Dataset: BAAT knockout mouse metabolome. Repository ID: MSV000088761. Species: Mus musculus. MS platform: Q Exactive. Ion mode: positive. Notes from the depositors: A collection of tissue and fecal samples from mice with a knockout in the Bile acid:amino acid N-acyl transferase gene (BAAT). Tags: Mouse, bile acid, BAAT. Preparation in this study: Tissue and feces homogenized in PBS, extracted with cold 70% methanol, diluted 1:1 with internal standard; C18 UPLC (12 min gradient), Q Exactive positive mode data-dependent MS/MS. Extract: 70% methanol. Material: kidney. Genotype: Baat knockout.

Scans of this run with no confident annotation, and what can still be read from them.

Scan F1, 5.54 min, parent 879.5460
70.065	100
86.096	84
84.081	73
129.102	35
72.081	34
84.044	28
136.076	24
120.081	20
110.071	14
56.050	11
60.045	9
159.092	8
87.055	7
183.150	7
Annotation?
Fragments with one fitting formula: 159.092 C10H11N2+, 136.076 C8H10NO+, 129.102 C6H13N2O+, 120.081 C8H10N+, 110.071 C5H8N3+, 87.055 C3H7N2O+, 86.096 C5H12N+, 84.081 C5H10N+, 84.044 C4H6NO+, 72.081 C4H10N+, 70.065 C4H8N+, 60.045 C2H6NO+, 56.050 C3H6N+. Often a marker: 136.076 (tyrosine immonium), 120.081 (phenylalanine immonium), 86.096 (leucine or isoleucine immonium); isomers are possible.

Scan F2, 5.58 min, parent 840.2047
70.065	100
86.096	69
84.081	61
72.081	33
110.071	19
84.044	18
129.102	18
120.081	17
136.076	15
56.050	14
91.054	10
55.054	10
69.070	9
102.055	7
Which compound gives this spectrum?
Fragments with one fitting formula: 136.076 C8H10NO+, 129.102 C6H13N2O+, 120.081 C8H10N+, 110.071 C5H8N3+, 102.055 C4H8NO2+, 91.054 C7H7+, 86.096 C5H12N+, 84.081 C5H10N+, 84.044 C4H6NO+, 72.081 C4H10N+, 70.065 C4H8N+, 69.070 C5H9+, 56.050 C3H6N+, 55.054 C4H7+. Often a marker: 120.081 (phenylalanine immonium), 110.071 (histidine immonium), 86.096 (leucine or isoleucine immonium); isomers are possible.

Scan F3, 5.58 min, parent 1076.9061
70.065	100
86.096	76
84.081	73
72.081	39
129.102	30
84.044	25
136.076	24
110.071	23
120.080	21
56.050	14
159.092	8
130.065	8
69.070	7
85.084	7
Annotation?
Fragments with one fitting formula: 159.092 C10H11N2+, 136.076 C8H10NO+, 130.065 C9H8N+, 129.102 C6H13N2O+, 120.080 C8H10N+, 110.071 C5H8N3+, 86.096 C5H12N+, 84.081 C5H10N+, 84.044 C4H6NO+, 72.081 C4H10N+, 70.065 C4H8N+, 69.070 C5H9+, 56.050 C3H6N+. Often a marker: 136.076 (tyrosine immonium), 120.080 (phenylalanine immonium), 110.071 (histidine immonium); isomers are possible.

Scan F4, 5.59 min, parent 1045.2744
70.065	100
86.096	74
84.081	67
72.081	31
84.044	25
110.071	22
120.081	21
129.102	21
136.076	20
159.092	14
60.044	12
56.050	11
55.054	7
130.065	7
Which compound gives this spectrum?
Fragments with one fitting formula: 159.092 C10H11N2+, 136.076 C8H10NO+, 130.065 C9H8N+, 129.102 C6H13N2O+, 120.081 C8H10N+, 110.071 C5H8N3+, 86.096 C5H12N+, 84.081 C5H10N+, 84.044 C4H6NO+, 72.081 C4H10N+, 70.065 C4H8N+, 60.044 C2H6NO+, 56.050 C3H6N+, 55.054 C4H7+. Often a marker: 136.076 (tyrosine immonium), 120.081 (phenylalanine immonium), 110.071 (histidine immonium); isomers are possible.

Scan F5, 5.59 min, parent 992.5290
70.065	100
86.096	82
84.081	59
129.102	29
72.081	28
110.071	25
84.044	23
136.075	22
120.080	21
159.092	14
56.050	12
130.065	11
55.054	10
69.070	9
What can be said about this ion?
Fragments with one fitting formula: 159.092 C10H11N2+, 136.075 C8H10NO+, 130.065 C9H8N+, 129.102 C6H13N2O+, 120.080 C8H10N+, 110.071 C5H8N3+, 86.096 C5H12N+, 84.081 C5H10N+, 84.044 C4H6NO+, 72.081 C4H10N+, 70.065 C4H8N+, 69.070 C5H9+, 56.050 C3H6N+, 55.054 C4H7+. Often a marker: 136.075 (tyrosine immonium), 120.080 (phenylalanine immonium), 110.071 (histidine immonium); isomers are possible.

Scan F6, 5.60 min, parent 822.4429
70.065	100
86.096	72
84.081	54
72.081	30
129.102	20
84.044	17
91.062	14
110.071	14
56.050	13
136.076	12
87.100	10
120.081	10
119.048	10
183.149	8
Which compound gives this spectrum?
Fragments with one fitting formula: 136.076 C8H10NO+, 129.102 C6H13N2O+, 120.081 C8H10N+, 110.071 C5H8N3+, 86.096 C5H12N+, 84.081 C5H10N+, 84.044 C4H6NO+, 72.081 C4H10N+, 70.065 C4H8N+, 56.050 C3H6N+. Often a marker: 86.096 (leucine or isoleucine immonium), 84.081 (lysine or pipecolate immonium), 84.044 (glutamate or glutamine fragment); isomers are possible.

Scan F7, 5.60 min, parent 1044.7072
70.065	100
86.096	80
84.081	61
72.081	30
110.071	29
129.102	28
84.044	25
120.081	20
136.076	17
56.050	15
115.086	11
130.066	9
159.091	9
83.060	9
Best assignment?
Fragments with one fitting formula: 159.091 C10H11N2+, 136.076 C8H10NO+, 129.102 C6H13N2O+, 120.081 C8H10N+, 115.086 C5H11N2O+, 110.071 C5H8N3+, 86.096 C5H12N+, 84.081 C5H10N+, 84.044 C4H6NO+, 83.060 C4H7N2+, 72.081 C4H10N+, 70.065 C4H8N+, 56.050 C3H6N+. Often a marker: 136.076 (tyrosine immonium), 120.081 (phenylalanine immonium), 110.071 (histidine immonium); isomers are possible.

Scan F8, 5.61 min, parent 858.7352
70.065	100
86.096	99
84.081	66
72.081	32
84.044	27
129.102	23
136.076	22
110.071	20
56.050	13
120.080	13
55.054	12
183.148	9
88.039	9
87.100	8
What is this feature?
Fragments with one fitting formula: 136.076 C8H10NO+, 129.102 C6H13N2O+, 120.080 C8H10N+, 110.071 C5H8N3+, 88.039 C3H6NO2+, 86.096 C5H12N+, 84.081 C5H10N+, 84.044 C4H6NO+, 72.081 C4H10N+, 70.065 C4H8N+, 56.050 C3H6N+, 55.054 C4H7+. Often a marker: 136.076 (tyrosine immonium), 110.071 (histidine immonium), 86.096 (leucine or isoleucine immonium); isomers are possible.

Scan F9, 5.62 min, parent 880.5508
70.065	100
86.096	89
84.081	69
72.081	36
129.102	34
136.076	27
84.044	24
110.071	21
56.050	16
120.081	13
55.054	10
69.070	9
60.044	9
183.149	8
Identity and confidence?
Fragments with one fitting formula: 136.076 C8H10NO+, 129.102 C6H13N2O+, 120.081 C8H10N+, 110.071 C5H8N3+, 86.096 C5H12N+, 84.081 C5H10N+, 84.044 C4H6NO+, 72.081 C4H10N+, 70.065 C4H8N+, 69.070 C5H9+, 60.044 C2H6NO+, 56.050 C3H6N+, 55.054 C4H7+. Often a marker: 136.076 (tyrosine immonium), 110.071 (histidine immonium), 86.096 (leucine or isoleucine immonium); isomers are possible.

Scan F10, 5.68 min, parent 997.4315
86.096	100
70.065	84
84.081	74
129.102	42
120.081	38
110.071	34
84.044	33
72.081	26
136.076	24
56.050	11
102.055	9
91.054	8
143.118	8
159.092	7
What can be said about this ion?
Fragments with one fitting formula: 159.092 C10H11N2+, 143.118 C7H15N2O+, 136.076 C8H10NO+, 129.102 C6H13N2O+, 120.081 C8H10N+, 110.071 C5H8N3+, 102.055 C4H8NO2+, 91.054 C7H7+, 86.096 C5H12N+, 84.081 C5H10N+, 84.044 C4H6NO+, 72.081 C4H10N+, 70.065 C4H8N+, 56.050 C3H6N+. Often a marker: 136.076 (tyrosine immonium), 120.081 (phenylalanine immonium), 110.071 (histidine immonium); isomers are possible.

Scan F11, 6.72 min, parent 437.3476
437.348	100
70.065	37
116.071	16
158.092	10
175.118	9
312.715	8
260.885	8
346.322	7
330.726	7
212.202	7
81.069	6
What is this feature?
Probably FA 18:2 amide of arginine, C24H44N4O3, as [M+H]+.
Annotated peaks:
  70.065: C4H8N+
  81.069: C6H9+
  116.071: C5H10NO2+
  158.092: C6H12N3O2+
  175.118: C6H15N4O2+
  212.202: C13H26NO+
  346.322: C22H40N3+ loss of C2H5NO3
  437.348: C24H45N4O3+ precursor

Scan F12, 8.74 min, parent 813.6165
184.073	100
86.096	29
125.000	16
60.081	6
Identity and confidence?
A weak lead: PC 38:3, C46H86NO8P, [M+H]+. What was isolated is the M+1 isotope of that ion.

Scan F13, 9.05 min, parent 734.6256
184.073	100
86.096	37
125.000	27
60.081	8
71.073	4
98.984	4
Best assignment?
Fragments with one fitting formula: 86.096 C5H12N+, 60.081 C3H10N+. Tentative formulas, best first: C43H85NNaO6+, score 0.13.

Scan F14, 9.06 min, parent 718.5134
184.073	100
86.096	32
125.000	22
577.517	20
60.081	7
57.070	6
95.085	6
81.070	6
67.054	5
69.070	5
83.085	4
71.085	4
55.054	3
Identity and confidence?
Fragments with one fitting formula: 95.085 C7H11+, 86.096 C5H12N+, 81.070 C6H9+, 60.081 C3H10N+, 57.070 C4H9+. Tentative formulas, best first: C42H73NO6P+, score 0.18.

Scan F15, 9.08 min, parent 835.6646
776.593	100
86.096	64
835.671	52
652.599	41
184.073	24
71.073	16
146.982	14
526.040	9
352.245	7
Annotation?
Neutral losses: C3H9N to 776.593. Fragments with one fitting formula: 86.096 C5H12N+.
